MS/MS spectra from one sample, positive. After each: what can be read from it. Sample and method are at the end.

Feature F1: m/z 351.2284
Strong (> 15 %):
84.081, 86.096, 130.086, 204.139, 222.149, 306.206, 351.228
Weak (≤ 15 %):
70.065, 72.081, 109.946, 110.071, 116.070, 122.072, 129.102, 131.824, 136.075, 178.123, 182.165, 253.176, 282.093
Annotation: Losses from the precursor: CH3NO to 306.206. Low-mass fragments fit 130.086 C6H12NO2+, 110.071 C5H8N3+, 86.096 C5H12N+, 84.081 C5H10N+, 72.081 C4H10N+, 70.065 C4H8N+. Commonly read as 86.096 (leucine or isoleucine immonium), 84.081 (lysine or pipecolate immonium), though other structures fit. Ranked ion formulas (unconfirmed): C19H31N2O4+ (80% of fragment height). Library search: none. Eluted at 135 s.

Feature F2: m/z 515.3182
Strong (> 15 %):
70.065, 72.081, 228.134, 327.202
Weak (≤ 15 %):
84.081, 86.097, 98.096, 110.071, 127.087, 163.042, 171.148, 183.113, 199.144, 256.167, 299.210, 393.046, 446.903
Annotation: Ion C23H43N6O7+, likely [M+H]+ of C23H42N6O7; structure open. Likely class: Carboxylic acids and derivatives. Eluted at 142 s.
Peak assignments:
- 70.065 C4H8N+
- 72.081 C4H10N+
- 84.081 C5H10N+
- 86.097 C5H12N+
- 98.096 C6H12N+
- 110.071 C5H8N3+
- 127.087 C6H11N2O+
- 171.148 C9H19N2O+
- 183.113 C9H15N2O2+
- 199.144 C10H19N2O2+
- 228.134 C10H18N3O3+
- 327.202 C15H27N4O4+
Candidates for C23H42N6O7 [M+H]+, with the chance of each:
- 13% CC(NC(=O)C(NC(=O)C(C)NC(=O)CNC(=O)C(NC(=O)C(N)C(C)C)C(C)C)C(C)C)C(=O)O (in silico)
- 87% something else

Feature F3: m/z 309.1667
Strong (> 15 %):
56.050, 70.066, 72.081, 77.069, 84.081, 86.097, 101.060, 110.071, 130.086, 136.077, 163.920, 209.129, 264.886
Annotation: Low-mass fragments fit 110.071 C5H8N3+, 101.060 C5H9O2+, 86.097 C5H12N+, 84.081 C5H10N+, 72.081 C4H10N+, 70.066 C4H8N+, 56.050 C3H6N+. Commonly read as 110.071 (histidine immonium), 86.097 (leucine or isoleucine immonium), 84.081 (lysine or pipecolate immonium), though other structures fit. Ranked ion formulas (unconfirmed): C13H21N6O3+ (69% of fragment height). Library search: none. Eluted at 142 s.

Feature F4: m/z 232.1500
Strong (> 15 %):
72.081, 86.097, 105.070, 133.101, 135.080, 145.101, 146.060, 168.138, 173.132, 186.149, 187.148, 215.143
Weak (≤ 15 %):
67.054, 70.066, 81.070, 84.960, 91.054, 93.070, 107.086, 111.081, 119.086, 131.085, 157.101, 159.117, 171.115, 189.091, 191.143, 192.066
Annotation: Low-mass fragments fit 81.070 C6H9+, 72.081 C4H10N+, 70.066 C4H8N+, 67.054 C5H7+. No formula scored well. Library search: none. Eluted at 140 s.

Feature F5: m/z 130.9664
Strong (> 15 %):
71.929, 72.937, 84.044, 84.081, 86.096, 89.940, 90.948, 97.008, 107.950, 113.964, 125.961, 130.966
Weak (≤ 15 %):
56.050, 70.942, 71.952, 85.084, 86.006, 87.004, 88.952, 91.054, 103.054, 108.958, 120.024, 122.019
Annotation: Reads as inorganic or metal-containing ion. Eluted at 133 s.

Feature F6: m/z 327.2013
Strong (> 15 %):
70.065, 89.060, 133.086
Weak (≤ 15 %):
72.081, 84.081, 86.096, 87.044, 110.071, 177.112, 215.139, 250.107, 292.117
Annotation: Low-mass fragments fit 133.086 C6H13O3+, 89.060 C4H9O2+, 86.096 C5H12N+, 84.081 C5H10N+, 72.081 C4H10N+, 70.065 C4H8N+. Commonly read as 133.086 (polyethylene glycol unit), 89.060 (polyethylene glycol unit), 70.065 (proline immonium), though other structures fit. Ranked ion formulas (unconfirmed): C15H27N4O4+ (78% of fragment height). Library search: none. Eluted at 135 s.

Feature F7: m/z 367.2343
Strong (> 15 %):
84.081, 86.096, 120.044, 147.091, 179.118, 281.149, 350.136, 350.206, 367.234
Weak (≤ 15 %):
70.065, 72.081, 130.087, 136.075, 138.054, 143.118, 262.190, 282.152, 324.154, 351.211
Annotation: Best ion formula, uncertain: C18H31N4O4+. This scan alone may not settle the call. Eluted at 133 s.
Peak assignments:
- 70.065 C4H8N+
- 84.081 C5H10N+
- 86.096 C5H12N+
- 120.044 C7H6NO+
- 143.118 C7H15N2O+
- 147.091 C9H11N2+
- 179.118 C10H15N2O+
- 262.190 C15H24N3O+
- 281.149 C14H21N2O4+
- 350.206 C18H28N3O4+
- 367.234 precursor

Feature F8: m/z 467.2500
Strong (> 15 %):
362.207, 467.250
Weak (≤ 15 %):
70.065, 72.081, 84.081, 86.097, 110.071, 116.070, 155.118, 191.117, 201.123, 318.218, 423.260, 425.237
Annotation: Best ion formula, uncertain: C22H35N4O7+. This scan alone may not settle the call. Eluted at 133 s.
Peak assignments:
- 70.065 C4H8N+
- 72.081 C4H10N+
- 84.081 C5H10N+
- 86.097 C5H12N+
- 110.071 C5H8N3+
- 116.070 C5H10NO2+
- 155.118 C8H15N2O+
- 191.117 C11H15N2O+
- 201.123 C9H17N2O3+
- 318.218 C18H28N3O2+
- 362.207 C19H28N3O4+
- 423.260 C21H35N4O5+
- 467.250 precursor

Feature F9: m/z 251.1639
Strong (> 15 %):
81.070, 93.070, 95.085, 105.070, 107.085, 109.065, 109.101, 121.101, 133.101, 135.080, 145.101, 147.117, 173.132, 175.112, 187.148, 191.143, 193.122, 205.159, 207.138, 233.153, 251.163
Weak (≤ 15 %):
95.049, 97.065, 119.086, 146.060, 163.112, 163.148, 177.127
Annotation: Losses from the precursor: H2O to 233.153, CH2O2 to 205.159, C2H4O2 to 191.143, CH2O2 + H2O to 187.148. Low-mass fragments fit 173.132 C13H17+, 163.148 C12H19+, 163.112 C11H15O+, 147.117 C11H15+, 145.101 C11H13+, 135.080 C9H11O+, 133.101 C10H13+, 121.101 C9H13+, 119.086 C9H11+, 109.101 C8H13+, 109.065 C7H9O+, 107.085 C8H11+, 105.070 C8H9+, 97.065 C6H9O+, 95.085 C7H11+, 95.049 C6H7O+, 93.070 C7H9+, 81.070 C6H9+. No formula scored well. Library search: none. Eluted at 141 s.

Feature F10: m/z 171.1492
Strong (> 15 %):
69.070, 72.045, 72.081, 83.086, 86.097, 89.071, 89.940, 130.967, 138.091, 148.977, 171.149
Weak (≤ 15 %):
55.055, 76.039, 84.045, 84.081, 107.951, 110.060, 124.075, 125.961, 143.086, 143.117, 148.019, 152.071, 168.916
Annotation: [M+H]+ of C9H18N2O; best candidate, uncertain: 3-Cyclohexyl-1,1-dimethylurea, CN(C)C(=O)NC1CCCCC1. Eluted at 133 s.
Peak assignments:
- 55.055 C4H7+
- 69.070 C5H9+
- 72.045 C3H6NO+
- 72.081 C4H10N+
- 83.086 C6H11+
- 84.045 C4H6NO+
- 84.081 C5H10N+
- 86.097 C5H12N+
- 89.071 C3H9N2O+
- 143.117 C7H15N2O+
- 171.149 precursor
Candidates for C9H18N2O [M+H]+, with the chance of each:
- 55% 3-Cyclohexyl-1,1-dimethylurea, CN(C)C(=O)NC1CCCCC1
- 45% something else

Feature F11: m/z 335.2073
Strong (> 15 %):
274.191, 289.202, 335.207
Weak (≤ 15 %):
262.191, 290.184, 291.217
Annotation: Losses from the precursor: CH2O2 to 289.202. Ranked ion formulas (unconfirmed): C17H27N4O3+ (86% of fragment height); C16H31O7+ (41% of fragment height). If right, neutral C17H26N4O3, [M+H]+. Assuming C17H27N4O3+: fragments: 291.217 C16H27N4O+, 289.202 C16H25N4O+, 274.191 C16H24N3O+. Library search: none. Eluted at 139 s.

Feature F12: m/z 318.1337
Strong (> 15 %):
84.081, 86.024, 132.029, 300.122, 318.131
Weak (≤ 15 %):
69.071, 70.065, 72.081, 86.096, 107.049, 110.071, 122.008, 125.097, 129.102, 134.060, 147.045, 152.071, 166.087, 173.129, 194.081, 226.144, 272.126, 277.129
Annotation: Best ion formula, uncertain: C17H20NO5+. This scan alone may not settle the call. Eluted at 131 s.
Peak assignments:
- 72.081 C4H10N+
- 84.081 C5H10N+
- 86.024 C3H4NO2+
- 86.096 C5H12N+
- 107.049 C7H7O+
- 125.097 C8H13O+
- 132.029 C4H6NO4+
- 152.071 C8H10NO2+
- 194.081 C10H12NO3+
- 300.122 C17H18NO4+
- 318.131 precursor

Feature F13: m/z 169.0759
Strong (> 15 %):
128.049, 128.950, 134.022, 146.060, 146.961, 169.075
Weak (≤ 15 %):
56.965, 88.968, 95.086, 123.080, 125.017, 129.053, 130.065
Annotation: Reads as calcium adduct ion (CaC5H13N4+). Eluted at 143 s.

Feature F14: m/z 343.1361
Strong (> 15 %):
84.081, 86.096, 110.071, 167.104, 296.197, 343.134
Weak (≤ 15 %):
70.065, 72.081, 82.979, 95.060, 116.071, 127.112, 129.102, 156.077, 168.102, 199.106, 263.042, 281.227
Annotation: Losses from the precursor: C6H8O6 to 167.104. Low-mass fragments fit 127.112 C8H15O+, 116.071 C5H10NO2+, 110.071 C5H8N3+, 95.060 C5H7N2+, 86.096 C5H12N+, 84.081 C5H10N+, 72.081 C4H10N+, 70.065 C4H8N+. Commonly read as 110.071 (histidine immonium), 86.096 (leucine or isoleucine immonium), 84.081 (lysine or pipecolate immonium), though other structures fit. No formula scored well. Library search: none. Eluted at 137 s.

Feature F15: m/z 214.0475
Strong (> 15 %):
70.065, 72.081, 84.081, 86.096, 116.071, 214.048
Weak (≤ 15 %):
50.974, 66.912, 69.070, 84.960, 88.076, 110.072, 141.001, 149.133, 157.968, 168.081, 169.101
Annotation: Best ion formula, uncertain: C10H9NNaO3+. This spectrum alone may not be enough to confirm it. Some main peaks are unassigned, so the spectrum may be mixed. Eluted at 138 s.

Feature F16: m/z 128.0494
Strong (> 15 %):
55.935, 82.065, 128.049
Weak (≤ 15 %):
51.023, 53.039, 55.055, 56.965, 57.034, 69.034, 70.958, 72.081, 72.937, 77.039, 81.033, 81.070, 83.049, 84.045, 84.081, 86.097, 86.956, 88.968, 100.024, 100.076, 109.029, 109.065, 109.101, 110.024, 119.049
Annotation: The ion is C9H6N+. Another ion of the same compound would help confirm this. Eluted at 137 s.

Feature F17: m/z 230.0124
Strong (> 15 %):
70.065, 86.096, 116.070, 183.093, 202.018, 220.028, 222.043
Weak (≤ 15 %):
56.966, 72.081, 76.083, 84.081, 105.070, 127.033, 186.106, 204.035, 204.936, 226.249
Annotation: Losses from the precursor: CO to 202.018. No formula scored well. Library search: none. Eluted at 143 s.

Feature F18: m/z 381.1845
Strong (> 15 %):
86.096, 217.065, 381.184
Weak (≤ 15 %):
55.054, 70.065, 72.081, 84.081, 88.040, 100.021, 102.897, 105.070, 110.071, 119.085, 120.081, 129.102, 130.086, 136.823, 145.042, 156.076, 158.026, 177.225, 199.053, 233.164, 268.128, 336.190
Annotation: Low-mass fragments fit 156.076 C6H10N3O2+, 120.081 C8H10N+, 119.085 C9H11+, 110.071 C5H8N3+, 105.070 C8H9+, 88.040 C3H6NO2+, 86.096 C5H12N+, 84.081 C5H10N+, 72.081 C4H10N+, 70.065 C4H8N+, 55.054 C4H7+. Commonly read as 120.081 (phenylalanine immonium), 110.071 (histidine immonium), 86.096 (leucine or isoleucine immonium), though other structures fit. Ranked ion formulas (unconfirmed): C19H29N2O4S+ (87% of fragment height). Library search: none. Eluted at 139 s.

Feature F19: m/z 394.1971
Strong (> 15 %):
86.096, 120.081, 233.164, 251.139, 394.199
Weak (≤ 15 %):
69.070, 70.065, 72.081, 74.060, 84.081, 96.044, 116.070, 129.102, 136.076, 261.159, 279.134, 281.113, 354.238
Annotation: Tentatively Ile-Phe-Asp, CCC(C)C(N)C(=O)NC(Cc1ccccc1)C(=O)NC(CC(=O)O)C(=O)O or a related isomer (C19H27N3O6, [M+H]+). Likely class: Carboxylic acids and derivatives. Eluted at 132 s.
Peak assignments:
- 70.065 C4H8N+
- 72.081 C4H10N+
- 84.081 C5H10N+
- 86.096 C5H12N+
- 96.044 C5H6NO+
- 116.070 C5H10NO2+
- 120.081 C8H10N+
- 129.102 C6H13N2O+
- 136.076 C8H10NO+
- 233.164 C14H21N2O+
- 251.139 C13H19N2O3+
- 261.159 C15H21N2O2+
- 281.113 C13H17N2O5+
- 394.199 precursor
Candidates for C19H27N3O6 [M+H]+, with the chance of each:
- 51% Ile-Phe-Asp, CCC(C)C(N)C(=O)NC(Cc1ccccc1)C(=O)NC(CC(=O)O)C(=O)O
- 9% Leu-Phe-Asp, CC(C)CC(N)C(=O)NC(Cc1ccccc1)C(=O)NC(CC(=O)O)C(=O)O
- 40% something else

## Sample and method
Organism: Mus musculus
MS platform: Q Exactive
Study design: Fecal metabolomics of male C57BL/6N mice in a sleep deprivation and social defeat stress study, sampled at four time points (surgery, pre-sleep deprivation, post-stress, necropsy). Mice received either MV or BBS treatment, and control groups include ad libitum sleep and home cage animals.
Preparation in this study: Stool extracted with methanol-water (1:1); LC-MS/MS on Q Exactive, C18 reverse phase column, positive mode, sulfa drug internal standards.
Run details: extract: methanol-water (1:1); strain: C57BL/6N; time: pre sleep deprivation; treatment: BBS (control); method: C18 reverse phase, positive mode, Q Exactive; sleep: ad libitum; latitude and longitude as deposited: 42.06 N, 87.67 W; material: stool
Project: ONR Primary - Stool
Keywords: sleep, GNPS, ONR, Stool, Metabolomics
Accession: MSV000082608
